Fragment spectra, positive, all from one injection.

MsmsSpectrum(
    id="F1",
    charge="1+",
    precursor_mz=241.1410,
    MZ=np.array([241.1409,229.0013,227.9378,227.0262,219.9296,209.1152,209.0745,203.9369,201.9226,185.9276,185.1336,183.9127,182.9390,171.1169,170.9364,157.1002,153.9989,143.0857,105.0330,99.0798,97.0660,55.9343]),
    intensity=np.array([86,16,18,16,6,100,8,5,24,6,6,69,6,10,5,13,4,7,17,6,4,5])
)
Tentative composition C11H22NaO4+. This scan alone may not settle the call. RT 660 s. CE 32.

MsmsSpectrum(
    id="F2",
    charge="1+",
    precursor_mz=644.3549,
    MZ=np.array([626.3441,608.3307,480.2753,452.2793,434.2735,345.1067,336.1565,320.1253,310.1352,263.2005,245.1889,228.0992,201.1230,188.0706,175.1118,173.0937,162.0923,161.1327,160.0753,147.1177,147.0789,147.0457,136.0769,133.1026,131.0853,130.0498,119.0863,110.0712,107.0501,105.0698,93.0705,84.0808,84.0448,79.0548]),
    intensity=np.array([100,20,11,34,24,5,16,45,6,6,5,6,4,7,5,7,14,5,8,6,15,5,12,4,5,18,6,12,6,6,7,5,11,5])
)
Tentative composition C34H50N3O9+. RT 660 s. CE 32.
Fragment ions: 79.0548: C6H7+ | 84.0448: C4H6NO+ | 84.0808: C5H10N+ | 93.0705: C7H9+ | 105.0698: C8H9+ | 107.0501: C7H7O+ | 110.0712: C5H8N3+ | 119.0863: C9H11+ | 130.0498: C5H8NO3+ | 131.0853: C10H11+ | 147.0789: C8H9N3+• | 147.1177: C11H15+ | 160.0753: C10H10NO+ | 161.1327: C12H17+ | 162.0923: C10H12NO+ | 175.1118: C12H15O+ | 188.0706: C11H10NO2+ | 201.1230: C9H17N2O3+ | 263.2005: C17H27O2+ | 310.1352: C21H16N3+ | 320.1253: C15H18N3O5+ | 336.1565: C16H22N3O5+ | 434.2735: C31H34N2+• | 452.2793: C28H38NO4+ | 480.2753: C29H38NO5+ | 626.3441: C34H48N3O8+

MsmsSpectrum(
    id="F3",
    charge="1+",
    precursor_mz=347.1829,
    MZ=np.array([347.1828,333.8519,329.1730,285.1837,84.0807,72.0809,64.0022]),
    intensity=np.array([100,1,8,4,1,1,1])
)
Neutral losses: H2O to 329.1730. Low-mass fragments fit 84.0807 C5H10N+, 72.0809 C4H10N+. RT 661 s. CE 32.

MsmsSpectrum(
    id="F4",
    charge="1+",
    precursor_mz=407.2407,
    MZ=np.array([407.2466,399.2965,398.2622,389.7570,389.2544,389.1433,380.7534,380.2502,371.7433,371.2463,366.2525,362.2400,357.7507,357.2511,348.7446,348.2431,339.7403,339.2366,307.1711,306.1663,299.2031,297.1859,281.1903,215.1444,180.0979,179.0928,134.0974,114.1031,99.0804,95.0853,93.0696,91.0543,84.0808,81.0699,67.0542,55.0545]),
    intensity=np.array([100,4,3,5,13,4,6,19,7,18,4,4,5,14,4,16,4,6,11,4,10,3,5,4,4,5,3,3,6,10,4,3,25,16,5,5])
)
Low-mass fragments fit 114.1031 C5H12N3+, 99.0804 C6H11O+, 95.0853 C7H11+, 93.0696 C7H9+, 91.0543 C7H7+, 84.0808 C5H10N+, 81.0699 C6H9+, 67.0542 C5H7+, 55.0545 C4H7+. Often a marker: 84.0808 (lysine or pipecolate immonium); isomers are possible. The spectrum may be mixed. RT 661 s. CE 32.

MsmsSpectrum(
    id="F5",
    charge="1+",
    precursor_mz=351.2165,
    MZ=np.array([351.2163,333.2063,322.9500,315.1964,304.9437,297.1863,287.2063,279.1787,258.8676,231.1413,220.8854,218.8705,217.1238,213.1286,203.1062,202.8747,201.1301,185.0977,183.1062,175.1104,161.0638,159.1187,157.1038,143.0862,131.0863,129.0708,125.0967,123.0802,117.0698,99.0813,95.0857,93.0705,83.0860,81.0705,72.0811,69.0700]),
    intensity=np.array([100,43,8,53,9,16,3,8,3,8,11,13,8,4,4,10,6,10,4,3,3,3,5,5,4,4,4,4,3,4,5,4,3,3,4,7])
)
C20H31O5+; most likely C20H30O5 as [M+H]+. No structure assigned. RT 661 s. CE 32.
Fragment ions: 69.0700: C5H9+ | 81.0705: C6H9+ | 83.0860: C6H11+ | 93.0705: C7H9+ | 95.0857: C7H11+ | 99.0813: C6H11O+ | 117.0698: C9H9+ | 123.0802: C8H11O+ | 125.0967: C8H13O+ | 129.0708: C10H9+ | 131.0863: C10H11+ | 143.0862: C11H11+ | 203.1062: C13H15O2+ | 297.1863: C20H25O2+ | 315.1964: C20H27O3+ | 333.2063: C20H29O4+ | 351.2163: C20H31O5+ precursor
Ranked candidates for C20H30O5 [M+H]+: 19-hydroxy-PGB2, CC(O)CCCC(O)C=CC1=C(CC=CCCCC(=O)O)C(=O)CC1 0.12 | not listed 0.88

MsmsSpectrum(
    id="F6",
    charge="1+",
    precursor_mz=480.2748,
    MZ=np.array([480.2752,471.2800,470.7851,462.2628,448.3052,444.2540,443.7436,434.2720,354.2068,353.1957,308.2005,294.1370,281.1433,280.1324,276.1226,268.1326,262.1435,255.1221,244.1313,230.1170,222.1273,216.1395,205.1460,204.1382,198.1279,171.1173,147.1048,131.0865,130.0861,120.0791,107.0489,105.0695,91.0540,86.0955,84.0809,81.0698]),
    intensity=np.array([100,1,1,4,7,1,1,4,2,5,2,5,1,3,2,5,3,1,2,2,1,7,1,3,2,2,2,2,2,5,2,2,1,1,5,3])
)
C29H38NO5+; most likely C29H37NO5 as [M+H]+. No structure assigned. The spectrum may be mixed. RT 661 s. CE 32.
Fragment ions: 81.0698: C6H9+ | 84.0809: C5H10N+ | 91.0540: C7H7+ | 105.0695: C8H9+ | 107.0489: C7H7O+ | 130.0861: C6H12NO2+ | 131.0865: C10H11+ | 147.1048: C10H13N+• | 171.1173: C13H15+ | 198.1279: C14H16N+ | 204.1382: C13H18NO+ | 205.1460: C13H19NO+• | 216.1395: C14H18NO+ | 222.1273: C16H16N+ | 230.1170: C14H16NO2+ | 255.1221: C13H19O5+ | 262.1435: C15H20NO3+ | 268.1326: C17H18NO2+ | 276.1226: C15H18NO4+ | 308.2005: C21H26NO+ | 354.2068: C22H28NO3+ | 444.2540: C29H34NO3+ | 462.2628: C29H36NO4+ | 480.2752: C29H38NO5+ precursor

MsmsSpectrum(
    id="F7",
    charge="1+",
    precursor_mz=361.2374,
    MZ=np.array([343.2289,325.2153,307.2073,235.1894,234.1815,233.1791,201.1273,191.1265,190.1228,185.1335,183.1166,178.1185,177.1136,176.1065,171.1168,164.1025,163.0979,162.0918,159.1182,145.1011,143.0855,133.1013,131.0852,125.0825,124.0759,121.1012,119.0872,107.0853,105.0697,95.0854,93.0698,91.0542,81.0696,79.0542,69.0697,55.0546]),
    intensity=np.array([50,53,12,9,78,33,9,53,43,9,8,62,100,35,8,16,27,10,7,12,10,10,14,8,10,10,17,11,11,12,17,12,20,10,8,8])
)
The ion is C22H33O4+. RT 661 s. CE 32.

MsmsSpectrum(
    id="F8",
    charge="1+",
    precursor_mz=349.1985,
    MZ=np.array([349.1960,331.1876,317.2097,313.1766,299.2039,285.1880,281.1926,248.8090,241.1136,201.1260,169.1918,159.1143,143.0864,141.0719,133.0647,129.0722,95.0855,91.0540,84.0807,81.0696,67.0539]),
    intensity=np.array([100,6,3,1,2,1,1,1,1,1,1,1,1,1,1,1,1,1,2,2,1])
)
Neutral losses: H2O to 331.1876, 2 H2O to 313.1766. Low-mass fragments fit 95.0855 C7H11+, 91.0540 C7H7+, 84.0807 C5H10N+, 81.0696 C6H9+, 67.0539 C5H7+. Often a marker: 91.0540 (benzyl or tropylium), 84.0807 (lysine or pipecolate immonium); isomers are possible. RT 662 s. CE 32.

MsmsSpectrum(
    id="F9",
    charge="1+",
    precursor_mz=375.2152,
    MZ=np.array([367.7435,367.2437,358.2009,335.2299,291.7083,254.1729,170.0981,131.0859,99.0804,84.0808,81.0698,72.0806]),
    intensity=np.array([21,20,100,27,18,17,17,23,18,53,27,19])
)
Low-mass fragments fit 131.0859 C10H11+, 99.0804 C6H11O+, 84.0808 C5H10N+, 81.0698 C6H9+, 72.0806 C4H10N+. Often a marker: 84.0808 (lysine or pipecolate immonium); isomers are possible. RT 662 s. CE 32.

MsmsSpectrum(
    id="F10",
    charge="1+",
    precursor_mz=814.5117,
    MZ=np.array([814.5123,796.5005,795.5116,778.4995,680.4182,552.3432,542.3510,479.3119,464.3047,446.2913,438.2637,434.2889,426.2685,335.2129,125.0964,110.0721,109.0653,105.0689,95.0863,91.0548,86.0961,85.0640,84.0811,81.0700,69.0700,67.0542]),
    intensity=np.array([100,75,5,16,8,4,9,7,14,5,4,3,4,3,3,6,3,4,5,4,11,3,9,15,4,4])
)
Neutral losses: H2O to 796.5005. Low-mass fragments fit 86.0961 C5H12N+, 84.0811 C5H10N+, 81.0700 C6H9+, 69.0700 C5H9+, 67.0542 C5H7+. RT 662 s. CE 32.

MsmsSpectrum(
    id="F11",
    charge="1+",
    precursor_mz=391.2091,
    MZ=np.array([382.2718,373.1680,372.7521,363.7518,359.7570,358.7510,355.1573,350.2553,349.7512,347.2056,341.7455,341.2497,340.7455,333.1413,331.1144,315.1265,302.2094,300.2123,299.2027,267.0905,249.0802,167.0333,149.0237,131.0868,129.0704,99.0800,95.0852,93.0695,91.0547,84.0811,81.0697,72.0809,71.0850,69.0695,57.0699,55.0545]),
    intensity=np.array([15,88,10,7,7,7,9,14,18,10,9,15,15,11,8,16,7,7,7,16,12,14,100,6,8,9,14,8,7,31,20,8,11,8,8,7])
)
Low-mass fragments fit 129.0704 C10H9+, 95.0852 C7H11+, 93.0695 C7H9+, 91.0547 C7H7+, 84.0811 C5H10N+, 81.0697 C6H9+, 72.0809 C4H10N+, 69.0695 C5H9+, 57.0699 C4H9+, 55.0545 C4H7+. Often a marker: 84.0811 (lysine or pipecolate immonium); isomers are possible. The spectrum may be mixed. RT 662 s. CE 32.

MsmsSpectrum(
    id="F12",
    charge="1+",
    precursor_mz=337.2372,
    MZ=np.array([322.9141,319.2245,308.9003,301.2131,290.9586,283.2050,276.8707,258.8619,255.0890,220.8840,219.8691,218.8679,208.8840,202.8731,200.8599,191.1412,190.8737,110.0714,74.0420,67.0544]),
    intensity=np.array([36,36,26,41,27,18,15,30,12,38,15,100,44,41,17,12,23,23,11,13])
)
C20H33O4+; most likely C20H32O4 as [M+H]+. No structure assigned. Some main peaks are unassigned, so the spectrum may be mixed. The spectrum may be mixed. RT 663 s. CE 32.

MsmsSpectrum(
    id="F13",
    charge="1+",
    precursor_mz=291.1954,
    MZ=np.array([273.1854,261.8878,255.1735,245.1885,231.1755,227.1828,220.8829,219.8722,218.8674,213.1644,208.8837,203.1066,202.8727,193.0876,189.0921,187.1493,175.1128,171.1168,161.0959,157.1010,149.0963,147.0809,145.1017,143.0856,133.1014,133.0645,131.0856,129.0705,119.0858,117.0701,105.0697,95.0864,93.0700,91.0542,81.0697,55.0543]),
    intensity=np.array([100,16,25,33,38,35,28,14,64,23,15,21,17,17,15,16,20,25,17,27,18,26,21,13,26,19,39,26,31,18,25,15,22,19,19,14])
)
Neutral losses: H2O to 273.1854, 2 H2O to 255.1735, C2H4O2 to 231.1755. Low-mass fragments fit 171.1168 C13H15+, 157.1010 C12H13+, 149.0963 C10H13O+, 145.1017 C11H13+, 143.0856 C11H11+, 133.1014 C10H13+, 131.0856 C10H11+, 129.0705 C10H9+, 119.0858 C9H11+, 117.0701 C9H9+, 105.0697 C8H9+, 93.0700 C7H9+, 91.0542 C7H7+, 81.0697 C6H9+, 55.0543 C4H7+. Often a marker: 91.0542 (benzyl or tropylium); isomers are possible. RT 663 s. CE 32.

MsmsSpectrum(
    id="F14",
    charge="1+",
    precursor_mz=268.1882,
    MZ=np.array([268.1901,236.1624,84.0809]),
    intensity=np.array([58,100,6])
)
Tentative composition C13H27NNaO3+. RT 663 s. CE 32.
Fragment ions: 84.0809: C5H10N+ | 236.1624: C12H23NNaO2+ | 268.1901: C13H27NNaO3+ precursor

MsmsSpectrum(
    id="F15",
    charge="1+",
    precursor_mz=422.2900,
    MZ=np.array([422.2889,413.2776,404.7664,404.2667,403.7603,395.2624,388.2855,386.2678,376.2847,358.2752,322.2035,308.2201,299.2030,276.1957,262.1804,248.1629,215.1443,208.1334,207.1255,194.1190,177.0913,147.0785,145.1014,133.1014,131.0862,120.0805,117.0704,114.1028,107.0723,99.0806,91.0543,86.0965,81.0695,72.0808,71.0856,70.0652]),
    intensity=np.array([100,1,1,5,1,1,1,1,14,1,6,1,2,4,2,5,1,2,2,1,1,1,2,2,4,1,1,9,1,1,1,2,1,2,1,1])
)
Tentative composition C24H40NO5+. RT 663 s. CE 32.
Fragment ions: 70.0652: C4H8N+ | 71.0856: C5H11+ | 72.0808: C4H10N+ | 81.0695: C6H9+ | 86.0965: C5H12N+ | 91.0543: C7H7+ | 99.0806: C6H11O+ | 117.0704: C9H9+ | 120.0805: C8H10N+ | 131.0862: C10H11+ | 133.1014: C10H13+ | 145.1014: C11H13+ | 177.0913: C11H13O2+ | 207.1255: C12H17NO2+• | 208.1334: C12H18NO2+ | 262.1804: C16H24NO2+ | 276.1957: C17H26NO2+ | 358.2752: C23H36NO2+ | 376.2847: C23H38NO3+ | 422.2889: C24H40NO5+ precursor

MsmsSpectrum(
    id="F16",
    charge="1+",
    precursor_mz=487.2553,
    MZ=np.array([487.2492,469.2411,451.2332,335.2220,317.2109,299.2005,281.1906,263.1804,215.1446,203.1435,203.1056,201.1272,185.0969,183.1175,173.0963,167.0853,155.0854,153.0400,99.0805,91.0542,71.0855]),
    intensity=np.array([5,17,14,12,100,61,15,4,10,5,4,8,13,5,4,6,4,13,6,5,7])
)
Tentative composition C25H35N4O6+. This scan alone may not settle the call. RT 663 s. CE 32.
Fragment ions: 71.0855: C5H11+ | 91.0542: C7H7+ | 99.0805: C6H11O+ | 155.0854: C12H11+ | 167.0853: C13H11+ | 173.0963: C12H13O+ | 183.1175: C14H15+ | 185.0969: C13H13O+ | 201.1272: C14H17O+ | 203.1435: C14H19O+ | 263.1804: C20H23+ | 281.1906: C20H25O+ | 299.2005: C20H27O2+ | 317.2109: C20H29O3+ | 335.2220: C20H31O4+ | 451.2332: C25H31N4O4+

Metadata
Organism or sample type: Homo sapiens
MS platform: Thermo Q Exactive HF-X Orbitrap
Study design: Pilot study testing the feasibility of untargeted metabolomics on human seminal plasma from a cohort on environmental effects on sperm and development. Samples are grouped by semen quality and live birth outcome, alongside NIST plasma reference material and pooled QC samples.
Sample: birth outcome: Live birth; material: seminal plasma; clinical group: low semen quality; seminal quality: LSQ
Title: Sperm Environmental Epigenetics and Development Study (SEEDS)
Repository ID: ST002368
